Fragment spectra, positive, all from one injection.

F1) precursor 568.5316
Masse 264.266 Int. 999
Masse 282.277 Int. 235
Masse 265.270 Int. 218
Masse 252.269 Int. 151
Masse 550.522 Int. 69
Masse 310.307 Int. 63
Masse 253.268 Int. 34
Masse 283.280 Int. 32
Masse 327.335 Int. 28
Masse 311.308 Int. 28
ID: Tentatively the lipid Cer 35:1;O3 (C35H69NO4, [M+H]+). A better scan would help confirm this. Estimated probability 0.81. RT 609 s.
Annotated peaks: 310.307 = C20H40NO+; 282.277 = C18H36NO+; 264.266 = C18H34N+

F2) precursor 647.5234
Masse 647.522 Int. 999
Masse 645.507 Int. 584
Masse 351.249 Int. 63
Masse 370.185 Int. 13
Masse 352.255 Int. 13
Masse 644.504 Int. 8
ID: Reads as inorganic or metal-containing ion. A better scan would help confirm this. Estimated probability 0.78. RT 636 s.

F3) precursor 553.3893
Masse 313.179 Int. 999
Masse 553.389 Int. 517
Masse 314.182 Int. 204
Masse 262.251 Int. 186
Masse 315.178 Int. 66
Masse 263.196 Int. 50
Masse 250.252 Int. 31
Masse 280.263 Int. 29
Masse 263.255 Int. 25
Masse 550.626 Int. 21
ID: Best ion formula, uncertain: C30H58NaO5S+. Estimated probability 0.71. RT 589 s.
Chance of each structure for C30H58O5S [M+Na]+: 37% Didodecyl 3,3'-sulphinylbispropionate, CCCCCCCCCCCCOC(=O)CC[S+]([O-])CCC(=O)OCCCCCCCCCCCC; 63% not listed

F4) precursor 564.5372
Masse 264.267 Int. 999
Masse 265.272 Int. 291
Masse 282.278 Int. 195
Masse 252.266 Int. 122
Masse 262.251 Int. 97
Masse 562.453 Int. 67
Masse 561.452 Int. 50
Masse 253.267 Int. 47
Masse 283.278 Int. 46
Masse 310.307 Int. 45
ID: Ion C36H70NO3+, likely [M+H]+ of C36H69NO3; structure open. Estimated probability 0.97. RT 638 s.
Annotated peaks: 310.307 = C20H40NO+; 282.278 = C18H36NO+; 264.267 = C18H34N+; 262.251 = C18H32N+; 252.266 = C17H34N+

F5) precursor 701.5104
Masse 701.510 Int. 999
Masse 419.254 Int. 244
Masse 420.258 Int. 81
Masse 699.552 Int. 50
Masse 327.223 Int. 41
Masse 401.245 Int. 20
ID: Best ion formula, uncertain: C44H70NaO5+. A better scan would help confirm this. Estimated probability 0.70. RT 649 s.
Annotated peaks: 701.510 = C44H70NaO5+ (precursor); 327.223 = C20H32NaO2+

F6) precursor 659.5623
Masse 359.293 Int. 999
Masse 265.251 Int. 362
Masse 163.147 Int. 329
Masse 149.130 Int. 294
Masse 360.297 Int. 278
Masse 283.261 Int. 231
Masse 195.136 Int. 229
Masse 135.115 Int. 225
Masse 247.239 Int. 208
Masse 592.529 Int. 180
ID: Ion C42H75O5+, likely [M+H]+ of C42H74O5; structure open. Class: Steroids and steroid derivatives. Estimated probability 0.86. RT 623 s.
Annotated peaks: 359.293 = C24H39O2+; 283.261 = C18H35O2+; 265.251 = C18H33O+; 247.239 = C18H31+; 195.136 = C12H19O2+; 163.147 = C12H19+; 149.130 = C11H17+; 135.115 = C10H15+

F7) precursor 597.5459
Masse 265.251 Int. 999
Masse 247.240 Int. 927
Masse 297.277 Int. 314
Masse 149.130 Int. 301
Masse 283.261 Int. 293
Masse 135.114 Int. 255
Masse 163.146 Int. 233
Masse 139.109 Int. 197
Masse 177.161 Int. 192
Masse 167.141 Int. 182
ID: Ion C37H73O5+, likely [M+H]+ of C37H72O5; structure open. Estimated probability 0.85. RT 656 s.
Annotated peaks: 297.277 = C19H37O2+; 283.261 = C18H35O2+; 265.251 = C18H33O+; 247.240 = C18H31+; 177.161 = C13H21+; 167.141 = C11H19O+; 163.146 = C12H19+; 149.130 = C11H17+; 139.109 = C9H15O+; 135.114 = C10H15+
Chance of each structure for C37H72O5 [M+H]+: 26% (18-methoxy-18-oxooctadecan-7-yl) 12-hydroxyoctadecanoate, CCCCCCC(O)CCCCCCCCCCC(=O)OC(CCCCCC)CCCCCCCCCCC(=O)OC; 74% not listed

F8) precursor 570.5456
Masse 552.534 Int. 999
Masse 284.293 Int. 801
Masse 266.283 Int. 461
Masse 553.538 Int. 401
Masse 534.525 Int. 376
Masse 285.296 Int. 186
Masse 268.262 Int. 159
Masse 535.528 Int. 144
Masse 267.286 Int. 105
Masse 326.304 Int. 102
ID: Composition C35H72NO4+; not identified further. Class: Sphingolipids. Estimated probability 1.00. RT 621 s.
Annotated peaks: 326.304 = C20H40NO2+; 284.293 = C18H38NO+; 268.262 = C17H34NO+; 266.283 = C18H36N+

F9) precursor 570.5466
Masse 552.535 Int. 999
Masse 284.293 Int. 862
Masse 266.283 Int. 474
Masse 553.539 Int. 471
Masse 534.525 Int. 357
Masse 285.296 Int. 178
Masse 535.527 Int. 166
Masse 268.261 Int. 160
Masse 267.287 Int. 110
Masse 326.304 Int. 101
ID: Composition C35H72NO4+; not identified further. Class: Sphingolipids. Estimated probability 1.00. RT 617 s.
Annotated peaks: 326.304 = C20H40NO2+; 284.293 = C18H38NO+; 268.261 = C17H34NO+; 266.283 = C18H36N+

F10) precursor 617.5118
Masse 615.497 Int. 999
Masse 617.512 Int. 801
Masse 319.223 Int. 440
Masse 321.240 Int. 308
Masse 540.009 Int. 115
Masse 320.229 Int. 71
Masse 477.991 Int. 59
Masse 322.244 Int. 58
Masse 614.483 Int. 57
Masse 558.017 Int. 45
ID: Candidate ion formulas, none certain: C39H69O5+ (score 0.50, explains 67%). If right, neutral C39H68O5, [M+H]+. If C39H69O5+: fragment formulas: 321.240 C20H33O3+, 319.223 C20H31O3+. RT 639 s.

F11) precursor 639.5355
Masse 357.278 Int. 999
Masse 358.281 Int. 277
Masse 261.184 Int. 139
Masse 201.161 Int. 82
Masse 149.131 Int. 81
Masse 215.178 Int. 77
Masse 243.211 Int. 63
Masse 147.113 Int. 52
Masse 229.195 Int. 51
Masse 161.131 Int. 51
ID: Best ion formula, uncertain: C42H71O4+. Class: Steroids and steroid derivatives. Estimated probability 0.90. RT 638 s.
Annotated peaks: 357.278 = C24H37O2+; 261.184 = C17H25O2+; 215.178 = C16H23+; 201.161 = C15H21+; 161.131 = C12H17+; 149.131 = C11H17+

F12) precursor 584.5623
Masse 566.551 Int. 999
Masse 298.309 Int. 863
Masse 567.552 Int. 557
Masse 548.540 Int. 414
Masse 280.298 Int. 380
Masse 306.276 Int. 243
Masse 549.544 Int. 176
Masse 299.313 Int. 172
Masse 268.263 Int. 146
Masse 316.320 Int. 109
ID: Composition C36H74NO4+; not identified further. Estimated probability 1.00. RT 633 s.
Annotated peaks: 316.320 = C19H42NO2+; 306.276 = C20H36NO+; 298.309 = C19H40NO+; 280.298 = C19H38N+; 268.263 = C17H34NO+

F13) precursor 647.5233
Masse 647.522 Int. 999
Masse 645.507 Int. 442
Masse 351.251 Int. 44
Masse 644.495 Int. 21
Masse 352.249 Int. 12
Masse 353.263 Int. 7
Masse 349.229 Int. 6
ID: Reads as inorganic or metal-containing ion. A better scan would help confirm this. Estimated probability 0.78. RT 632 s.

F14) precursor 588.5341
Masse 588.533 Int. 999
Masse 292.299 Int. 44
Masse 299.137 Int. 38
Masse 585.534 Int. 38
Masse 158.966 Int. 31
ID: Reads as inorganic or metal-containing ion. A better scan would help confirm this. Estimated probability 0.78. RT 677 s.

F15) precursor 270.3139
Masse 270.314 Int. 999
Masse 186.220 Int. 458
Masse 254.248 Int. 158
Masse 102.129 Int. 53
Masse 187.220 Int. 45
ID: Composition C18H40N+; not identified further. A better scan would help confirm this. Estimated probability 0.97. RT 616 s.
Annotated peaks: 270.314 = C18H40N+ (precursor); 186.220 = C12H28N+ loss of C6H12

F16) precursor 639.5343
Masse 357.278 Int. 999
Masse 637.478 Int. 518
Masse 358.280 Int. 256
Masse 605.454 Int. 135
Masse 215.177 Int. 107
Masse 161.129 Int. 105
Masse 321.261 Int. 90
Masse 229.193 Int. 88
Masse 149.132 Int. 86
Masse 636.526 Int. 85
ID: Best ion formula, uncertain: C42H71O4+. Estimated probability 0.52. RT 630 s.
Annotated peaks: 357.278 = C24H37O2+; 229.193 = C17H25+; 215.177 = C16H23+; 161.129 = C12H17+; 149.132 = C11H17+

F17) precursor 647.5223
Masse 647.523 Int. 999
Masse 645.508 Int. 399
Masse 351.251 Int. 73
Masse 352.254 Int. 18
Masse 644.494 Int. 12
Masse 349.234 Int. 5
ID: Reads as inorganic or metal-containing ion. A better scan would help confirm this. Estimated probability 0.78. RT 633 s.

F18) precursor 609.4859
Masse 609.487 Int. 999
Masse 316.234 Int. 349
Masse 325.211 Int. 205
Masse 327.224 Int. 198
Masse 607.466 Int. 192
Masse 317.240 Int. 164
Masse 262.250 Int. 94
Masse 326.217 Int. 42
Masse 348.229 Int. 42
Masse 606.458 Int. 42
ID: Candidate ion formulas, none certain: C32H69N2O6S+ (score 0.15, explains 100%). RT 658 s.

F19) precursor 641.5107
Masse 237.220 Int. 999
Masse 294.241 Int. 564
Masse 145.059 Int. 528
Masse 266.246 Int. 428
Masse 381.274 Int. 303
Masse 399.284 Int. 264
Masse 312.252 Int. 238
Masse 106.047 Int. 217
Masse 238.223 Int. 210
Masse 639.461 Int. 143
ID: Ion C36H69N2O7+, likely [M+H]+ of C36H68N2O7; structure open. A better scan would help confirm this. Estimated probability 0.77. RT 591 s.
Annotated peaks: 399.284 = C21H39N2O5+; 381.274 = C21H37N2O4+; 294.241 = C18H32NO2+; 266.246 = C17H32NO+; 237.220 = C16H29O+; 145.059 = C5H9N2O3+; 106.047 = C3H8NO3+
Chance of each structure for C36H68N2O7 [M+H]+: 15% Topostin D (D640), CCCCCCCCCCCCCC(CC(=O)NCC(=O)NC(CO)C(=O)O)OC(=O)CCCCCCCCCCCC(C)C; 14% CC(C)CCCCCCCCCCCC(=O)OC(CCCCCCCCCCC(C)C)CC(=O)NCC(=O)NC(CO)C(=O)O; 9% NAGlySer 15:0/16:0, CCCCCCCCCCCCCCC(=O)OC(CCCCCCCC)CCCCCCC(=O)NCC(=O)NC(CO)C(=O)O; 62% not listed

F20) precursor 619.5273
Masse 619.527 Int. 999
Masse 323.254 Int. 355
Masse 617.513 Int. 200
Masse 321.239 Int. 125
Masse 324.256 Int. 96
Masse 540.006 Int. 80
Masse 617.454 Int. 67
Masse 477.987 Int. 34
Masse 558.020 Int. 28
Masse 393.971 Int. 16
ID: Candidate ion formulas, none certain: C39H71O5+ (score 0.38, explains 45%). RT 657 s.

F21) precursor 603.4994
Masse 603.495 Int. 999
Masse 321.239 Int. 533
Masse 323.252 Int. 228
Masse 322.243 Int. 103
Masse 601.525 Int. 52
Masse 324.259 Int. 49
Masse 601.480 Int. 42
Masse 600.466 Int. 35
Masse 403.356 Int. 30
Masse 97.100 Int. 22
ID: Best ion formula, uncertain: C36H68NaO5+. A better scan would help confirm this. Estimated probability 0.68. RT 611 s.
Annotated peaks: 603.495 = C36H68NaO5+ (precursor); 403.356 = C27H47O2+; 97.100 = C7H13+
Chance of each structure for C36H68O5 [M+Na]+: 11% [(Z,12R)-12-hydroxyoctadec-9-enoyl] 12-hydroxyoctadecanoate, CCCCCCC(O)CC=CCCCCCCCC(=O)OC(=O)CCCCCCCCCCC(O)CCCCCC; 6% 12-(12-hydroxyoctadecanoyloxy)octadec-9-enoic acid, CCCCCCC(O)CCCCCCCCCCC(=O)OC(CC=CCCCCCCCC(=O)O)CCCCCC; 83% not listed

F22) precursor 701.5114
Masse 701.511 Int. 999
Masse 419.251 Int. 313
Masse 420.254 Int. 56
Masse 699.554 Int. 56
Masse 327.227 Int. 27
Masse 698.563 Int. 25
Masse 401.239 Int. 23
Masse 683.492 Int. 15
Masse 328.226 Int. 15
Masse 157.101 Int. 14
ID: Best ion formula, uncertain: C44H70NaO5+. A better scan would help confirm this. Estimated probability 0.70. RT 648 s.
Annotated peaks: 701.511 = C44H70NaO5+ (precursor); 683.492 = C44H68NaO4+ loss of H2O; 401.239 = C26H34NaO2+; 157.101 = C12H13+

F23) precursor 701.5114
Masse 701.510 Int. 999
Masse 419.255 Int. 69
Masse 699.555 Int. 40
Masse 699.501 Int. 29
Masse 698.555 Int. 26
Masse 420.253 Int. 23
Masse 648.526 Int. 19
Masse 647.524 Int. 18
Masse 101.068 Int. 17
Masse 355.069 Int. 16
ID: Best ion formula, uncertain: C44H70NaO5+. Another ion of the same compound would help confirm this. RT 638 s.

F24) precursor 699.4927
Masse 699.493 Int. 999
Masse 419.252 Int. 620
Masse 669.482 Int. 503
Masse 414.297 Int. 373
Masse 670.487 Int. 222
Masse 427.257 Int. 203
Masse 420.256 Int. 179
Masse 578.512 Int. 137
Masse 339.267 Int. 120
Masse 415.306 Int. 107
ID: Losses from the precursor: CH2O to 669.482. RT 602 s.

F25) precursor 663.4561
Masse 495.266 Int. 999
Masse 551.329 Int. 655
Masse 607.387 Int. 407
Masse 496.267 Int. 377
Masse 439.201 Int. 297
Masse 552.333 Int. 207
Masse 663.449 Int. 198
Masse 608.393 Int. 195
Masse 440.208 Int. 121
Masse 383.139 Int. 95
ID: Likely Tris(2,4-di-tert-butylphenyl)phosphate, CC(C)(C)c1ccc(OP(=O)(Oc2ccc(C(C)(C)C)cc2C(C)(C)C)Oc2ccc(C(C)(C)C)cc2C(C)(C)C)c(C(C)(C)C)c1 (C42H63O4P, [M+H]+). RT 655 s.

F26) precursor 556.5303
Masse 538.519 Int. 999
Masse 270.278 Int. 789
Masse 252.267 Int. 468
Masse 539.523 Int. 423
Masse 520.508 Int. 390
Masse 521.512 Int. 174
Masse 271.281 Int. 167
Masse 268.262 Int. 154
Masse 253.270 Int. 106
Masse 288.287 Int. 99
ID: Composition C34H70NO4+; not identified further. Class: Sphingolipids. Estimated probability 0.98. RT 597 s.
Annotated peaks: 288.287 = C17H38NO2+; 270.278 = C17H36NO+; 268.262 = C17H34NO+; 252.267 = C17H34N+

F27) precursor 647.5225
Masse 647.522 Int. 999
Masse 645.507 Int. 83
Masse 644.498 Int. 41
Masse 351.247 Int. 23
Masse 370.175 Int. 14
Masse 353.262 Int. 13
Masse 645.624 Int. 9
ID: Candidate ion formulas, none certain: C40H71O6+ (score 0.21, explains 78%). RT 648 s.

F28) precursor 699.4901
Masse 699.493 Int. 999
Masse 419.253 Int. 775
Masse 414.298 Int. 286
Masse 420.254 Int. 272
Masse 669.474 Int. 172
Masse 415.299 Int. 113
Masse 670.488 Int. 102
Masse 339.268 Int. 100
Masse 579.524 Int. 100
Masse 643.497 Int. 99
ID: Best ion formula, uncertain: C44H68NaO5+. Another ion of the same compound would help confirm this. Estimated probability 0.89. RT 606 s.
Annotated peaks: 699.493 = C44H68NaO5+ (precursor); 669.474 = C43H66NaO4+ loss of CH2O; 339.268 = C24H35O+

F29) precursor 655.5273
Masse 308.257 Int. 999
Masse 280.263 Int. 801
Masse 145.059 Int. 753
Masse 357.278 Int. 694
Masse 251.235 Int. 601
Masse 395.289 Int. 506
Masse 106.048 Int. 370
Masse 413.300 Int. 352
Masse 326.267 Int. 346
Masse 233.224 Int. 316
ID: Ion C37H71N2O7+, likely [M+H]+ of C37H70N2O7; structure open. A better scan would help confirm this. Estimated probability 0.86. RT 602 s.
Annotated peaks: 413.300 = C22H41N2O5+; 395.289 = C22H39N2O4+; 357.278 = C24H37O2+; 326.267 = C19H36NO3+; 308.257 = C19H34NO2+; 251.235 = C17H31O+; 233.224 = C17H29+; 145.059 = C5H9N2O3+; 106.048 = C3H8NO3+
Chance of each structure for C37H70N2O7 [M+H]+: 30% CC(C)CCCCCCCCCCCC(=O)OC(CCCCCCCCCCCC(C)C)CC(=O)NCC(=O)NC(CO)C(=O)O; 70% not listed

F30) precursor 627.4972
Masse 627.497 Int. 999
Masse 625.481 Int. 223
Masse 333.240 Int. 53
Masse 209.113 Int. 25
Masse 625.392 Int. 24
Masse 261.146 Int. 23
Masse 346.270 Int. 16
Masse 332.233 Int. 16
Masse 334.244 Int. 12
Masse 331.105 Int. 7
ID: Candidate ion formulas, none certain: C40H67O5+ (score 0.32, explains 80%). RT 644 s.

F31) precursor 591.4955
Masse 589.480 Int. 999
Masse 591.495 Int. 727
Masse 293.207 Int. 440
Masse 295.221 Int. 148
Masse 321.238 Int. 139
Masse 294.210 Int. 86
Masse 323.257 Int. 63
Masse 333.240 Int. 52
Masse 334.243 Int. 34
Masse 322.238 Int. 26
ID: Composition C35H68NaO5+; not identified further. A better scan would help confirm this. RT 628 s.

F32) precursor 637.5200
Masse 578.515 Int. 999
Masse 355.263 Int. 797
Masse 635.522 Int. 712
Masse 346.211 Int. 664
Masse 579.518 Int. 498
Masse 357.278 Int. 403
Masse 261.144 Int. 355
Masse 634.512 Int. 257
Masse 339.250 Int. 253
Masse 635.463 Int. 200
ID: Best ion formula, uncertain: C42H69O4+. A better scan would help confirm this. RT 604 s.

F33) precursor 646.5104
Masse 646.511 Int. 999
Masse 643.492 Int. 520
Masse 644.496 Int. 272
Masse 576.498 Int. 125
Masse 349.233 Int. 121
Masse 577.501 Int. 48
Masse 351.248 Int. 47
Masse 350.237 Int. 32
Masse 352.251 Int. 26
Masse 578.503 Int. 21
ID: Candidate ion formulas, none certain: C36H73NO6P+ (score 0.18, explains 90%). RT 612 s.

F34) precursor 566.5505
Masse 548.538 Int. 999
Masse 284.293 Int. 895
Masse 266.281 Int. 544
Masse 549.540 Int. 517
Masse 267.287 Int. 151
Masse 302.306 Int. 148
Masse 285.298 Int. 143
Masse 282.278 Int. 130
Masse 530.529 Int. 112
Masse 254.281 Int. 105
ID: Tentatively the lipid Cer 36:1;O2 (C36H71NO3, [M+H]+). Estimated probability 0.57. RT 658 s.
Annotated peaks: 548.538 = C36H70NO2+ loss of H2O; 284.293 = C18H38NO+; 282.278 = C18H36NO+; 266.281 = C18H36N+; 254.281 = C17H36N+

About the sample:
Sample origin: Homo sapiens
MS platform: maXis
Study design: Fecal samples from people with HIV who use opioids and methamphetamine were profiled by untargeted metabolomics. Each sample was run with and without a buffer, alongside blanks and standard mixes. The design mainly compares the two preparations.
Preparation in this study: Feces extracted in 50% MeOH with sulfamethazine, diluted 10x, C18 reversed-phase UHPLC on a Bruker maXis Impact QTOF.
Treatment: no buffer
Material: feces
Clinical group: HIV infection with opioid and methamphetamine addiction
Method: C18 RP-UHPLC, Bruker maXis Impact
Extract: 50% methanol
Study: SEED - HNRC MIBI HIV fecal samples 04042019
